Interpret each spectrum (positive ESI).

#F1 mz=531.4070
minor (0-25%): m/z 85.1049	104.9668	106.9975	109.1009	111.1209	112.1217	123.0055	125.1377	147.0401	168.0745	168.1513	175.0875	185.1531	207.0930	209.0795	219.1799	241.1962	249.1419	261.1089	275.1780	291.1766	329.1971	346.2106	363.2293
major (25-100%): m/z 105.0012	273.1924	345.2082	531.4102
Fragment formulas: 345.2082 C18H33O4S+, 105.0012 C3H5O2S+. Tentatively CCCCCCCCCCCCOC(=O)CCSCCC(=O)OCCCCCCC(O)CCCCC or a related isomer (C30H58O5S, [M+H]+). RT 547 s.
Possible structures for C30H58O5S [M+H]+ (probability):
  Didodecyl 3,3'-sulphinylbispropionate, CCCCCCCCCCCCOC(=O)CC[S+]([O-])CCC(=O)OCCCCCCCCCCCC: 0.29
  CCCCCCCCCCCCOC(=O)CCSCCC(=O)OCCCCCCC(O)CCCCC: 0.10
  not listed: 0.61

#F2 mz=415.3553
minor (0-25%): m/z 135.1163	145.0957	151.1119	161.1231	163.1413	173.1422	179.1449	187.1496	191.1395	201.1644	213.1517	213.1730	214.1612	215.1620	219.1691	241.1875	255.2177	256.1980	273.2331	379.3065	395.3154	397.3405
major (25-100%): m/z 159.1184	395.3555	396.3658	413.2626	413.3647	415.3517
Fragment formulas: 159.1184 C12H15+, 151.1119 C10H15O+. Tentative composition C28H47O2+. Much of the strong signal is not assigned to this ion. RT 503 s.

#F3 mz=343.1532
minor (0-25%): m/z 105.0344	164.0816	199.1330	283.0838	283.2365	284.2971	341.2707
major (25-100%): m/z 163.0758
Peaks explained: 163.0758 C10H11O2+, 105.0344 C7H5O+. [M+H]+ of C20H22O5; best candidate, uncertain: Di(propylene glycol) dibenzoate, CC(COCC(C)OC(=O)c1ccccc1)OC(=O)c1ccccc1. RT 545 s.
Possible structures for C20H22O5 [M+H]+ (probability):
  Di(propylene glycol) dibenzoate, CC(COCC(C)OC(=O)c1ccccc1)OC(=O)c1ccccc1: 0.59
  2-(2-benzoyloxypropoxy)propyl benzoate, CC(COC(=O)c1ccccc1)OCC(C)OC(=O)c1ccccc1: 0.11
  3-(3-benzoyloxypropoxy)propyl benzoate, O=C(OCCCOCCCOC(=O)c1ccccc1)c1ccccc1: 0.10
  2-(1-benzoyloxypropan-2-yloxy)propyl benzoate, CC(COC(=O)c1ccccc1)OC(C)COC(=O)c1ccccc1: 0.09
  not listed: 0.11

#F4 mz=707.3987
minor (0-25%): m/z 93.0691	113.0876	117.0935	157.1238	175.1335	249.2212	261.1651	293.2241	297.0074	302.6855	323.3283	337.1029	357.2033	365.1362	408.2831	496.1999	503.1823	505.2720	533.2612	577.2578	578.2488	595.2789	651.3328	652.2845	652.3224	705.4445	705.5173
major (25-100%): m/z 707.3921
Precursor loses C4H8 to 651.3328. Fragments with one fitting formula: 157.1238 C9H17O2+. RT 502 s.

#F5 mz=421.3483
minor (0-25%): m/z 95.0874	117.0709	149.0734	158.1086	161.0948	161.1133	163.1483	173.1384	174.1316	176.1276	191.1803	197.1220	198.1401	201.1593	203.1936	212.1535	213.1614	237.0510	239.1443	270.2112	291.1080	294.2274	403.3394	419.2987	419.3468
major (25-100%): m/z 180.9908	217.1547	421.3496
Precursor loses H2O to 403.3394. Tentative composition C30H45O+. A better scan would help confirm this. Much of the strong signal is not assigned to this ion. RT 519 s.

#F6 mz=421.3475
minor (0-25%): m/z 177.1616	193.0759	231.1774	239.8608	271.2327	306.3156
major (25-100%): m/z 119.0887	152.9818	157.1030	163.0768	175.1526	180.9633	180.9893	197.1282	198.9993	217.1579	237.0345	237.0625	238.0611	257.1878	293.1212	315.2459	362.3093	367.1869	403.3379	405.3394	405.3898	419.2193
Precursor loses H2O to 403.3379. Tentative composition C30H45O+. A better scan would help confirm this. Much of the strong signal is not assigned to this ion. RT 515 s.

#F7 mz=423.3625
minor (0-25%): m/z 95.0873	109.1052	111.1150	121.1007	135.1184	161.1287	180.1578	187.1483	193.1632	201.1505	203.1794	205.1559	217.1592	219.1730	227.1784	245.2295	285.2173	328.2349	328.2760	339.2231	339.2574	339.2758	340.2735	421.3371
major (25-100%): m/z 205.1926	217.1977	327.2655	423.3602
Tentative composition C30H47O+. A better scan would help confirm this. RT 504 s.

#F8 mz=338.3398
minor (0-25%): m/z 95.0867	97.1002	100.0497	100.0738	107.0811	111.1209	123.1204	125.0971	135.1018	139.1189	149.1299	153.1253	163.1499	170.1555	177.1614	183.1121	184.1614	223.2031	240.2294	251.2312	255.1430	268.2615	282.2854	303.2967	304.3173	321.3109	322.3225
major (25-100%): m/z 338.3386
Fragment formulas: 100.0738 C5H10NO+, 97.1002 C7H13+. Tentative composition C22H44NO+. RT 504 s.

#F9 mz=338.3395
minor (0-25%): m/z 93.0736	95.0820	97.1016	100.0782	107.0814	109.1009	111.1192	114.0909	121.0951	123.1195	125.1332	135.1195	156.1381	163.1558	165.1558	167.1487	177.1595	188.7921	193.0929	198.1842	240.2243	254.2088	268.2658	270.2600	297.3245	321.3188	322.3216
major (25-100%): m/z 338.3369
Fragments with one fitting formula: 125.1332 C9H17+, 97.1016 C7H13+. RT 505 s.

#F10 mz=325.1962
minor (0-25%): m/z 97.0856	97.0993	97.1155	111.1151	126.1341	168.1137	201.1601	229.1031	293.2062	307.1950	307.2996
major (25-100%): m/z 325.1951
Fragments with one fitting formula: 111.1151 C8H15+, 97.0993 C7H13+. RT 504 s.

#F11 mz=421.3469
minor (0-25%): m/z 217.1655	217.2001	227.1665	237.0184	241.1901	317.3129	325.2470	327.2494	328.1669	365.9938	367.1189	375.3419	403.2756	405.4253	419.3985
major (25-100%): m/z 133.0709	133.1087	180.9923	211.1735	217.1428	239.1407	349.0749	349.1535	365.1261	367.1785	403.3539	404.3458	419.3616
Tentative composition C30H45O+. A better scan would help confirm this. Much of the strong signal is not assigned to this ion. RT 516 s.

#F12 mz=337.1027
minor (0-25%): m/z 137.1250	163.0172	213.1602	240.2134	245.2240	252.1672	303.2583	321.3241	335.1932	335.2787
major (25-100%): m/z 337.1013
The ion is C18H18NaO5+. Another ion of the same compound would help confirm this. RT 525 s.

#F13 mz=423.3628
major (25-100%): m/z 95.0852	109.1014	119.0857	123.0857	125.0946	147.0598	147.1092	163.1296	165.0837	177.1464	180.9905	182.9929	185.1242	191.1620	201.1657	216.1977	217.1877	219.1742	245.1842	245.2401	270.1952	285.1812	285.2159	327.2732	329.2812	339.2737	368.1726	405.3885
Tentative composition C30H47O+. A better scan would help confirm this. Much of the strong signal is not assigned to this ion. RT 506 s.

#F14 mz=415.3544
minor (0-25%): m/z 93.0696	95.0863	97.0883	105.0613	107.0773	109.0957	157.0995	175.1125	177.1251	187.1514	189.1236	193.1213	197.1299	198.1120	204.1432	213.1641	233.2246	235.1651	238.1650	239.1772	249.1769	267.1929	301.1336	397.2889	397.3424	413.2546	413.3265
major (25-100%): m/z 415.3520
Precursor loses H2O to 397.3424. Fragments with one fitting formula: 95.0863 C7H11+. RT 501 s.

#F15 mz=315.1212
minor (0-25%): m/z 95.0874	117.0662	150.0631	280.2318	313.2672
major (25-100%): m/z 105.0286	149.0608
Likely Diethylene glycol dibenzoate, O=C(OCCOCCOC(=O)c1ccccc1)c1ccccc1 (C18H18O5, [M+H]+). A better scan would help confirm this. RT 497 s.
Possible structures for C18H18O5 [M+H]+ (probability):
  Diethylene glycol dibenzoate, O=C(OCCOCCOC(=O)c1ccccc1)c1ccccc1: 0.76
  not listed: 0.24

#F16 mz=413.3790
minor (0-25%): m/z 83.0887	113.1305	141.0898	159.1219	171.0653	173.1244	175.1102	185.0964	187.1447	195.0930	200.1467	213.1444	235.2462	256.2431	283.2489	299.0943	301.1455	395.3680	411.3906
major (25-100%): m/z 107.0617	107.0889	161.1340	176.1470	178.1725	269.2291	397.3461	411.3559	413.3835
Precursor loses H2O to 395.3680. Fragments with one fitting formula: 113.1305 C8H17+. RT 508 s.

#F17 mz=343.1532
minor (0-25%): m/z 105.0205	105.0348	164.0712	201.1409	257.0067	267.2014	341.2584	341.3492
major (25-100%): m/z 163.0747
[M+H]+ of C20H22O5; best candidate, uncertain: Di(propylene glycol) dibenzoate, CC(COCC(C)OC(=O)c1ccccc1)OC(=O)c1ccccc1. A better scan would help confirm this. RT 543 s.
Possible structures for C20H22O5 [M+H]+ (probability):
  Di(propylene glycol) dibenzoate, CC(COCC(C)OC(=O)c1ccccc1)OC(=O)c1ccccc1: 0.57
  2-(2-benzoyloxypropoxy)propyl benzoate, CC(COC(=O)c1ccccc1)OCC(C)OC(=O)c1ccccc1: 0.10
  3-(3-benzoyloxypropoxy)propyl benzoate, O=C(OCCCOCCCOC(=O)c1ccccc1)c1ccccc1: 0.09
  2-(1-benzoyloxypropan-2-yloxy)propyl benzoate, CC(COC(=O)c1ccccc1)OC(C)COC(=O)c1ccccc1: 0.08
  not listed: 0.16

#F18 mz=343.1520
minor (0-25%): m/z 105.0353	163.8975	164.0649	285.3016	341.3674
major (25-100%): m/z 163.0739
Peaks explained: 163.0739 C10H11O2+, 105.0353 C7H5O+. Likely Di(propylene glycol) dibenzoate, CC(COCC(C)OC(=O)c1ccccc1)OC(=O)c1ccccc1 (C20H22O5, [M+H]+). RT 510 s.
Possible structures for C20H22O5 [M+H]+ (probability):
  Di(propylene glycol) dibenzoate, CC(COCC(C)OC(=O)c1ccccc1)OC(=O)c1ccccc1: 0.82
  not listed: 0.18

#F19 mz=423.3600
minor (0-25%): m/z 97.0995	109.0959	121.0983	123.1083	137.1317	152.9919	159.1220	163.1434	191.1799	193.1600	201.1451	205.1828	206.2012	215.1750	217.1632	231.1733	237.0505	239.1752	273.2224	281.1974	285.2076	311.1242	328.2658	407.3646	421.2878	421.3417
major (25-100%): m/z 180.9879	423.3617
Tentative composition C30H47O+. A better scan would help confirm this. RT 500 s.

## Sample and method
Source given for the study: environmental samples
MS platform: maXis
Study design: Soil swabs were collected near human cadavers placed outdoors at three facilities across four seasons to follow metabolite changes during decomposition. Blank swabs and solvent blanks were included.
Sample: method: reverse phase C18, positive ESI, maXis II; setting: temperate forest facility; treatment: cadaver decomposition; material: soil swab near human cadaver
Dataset: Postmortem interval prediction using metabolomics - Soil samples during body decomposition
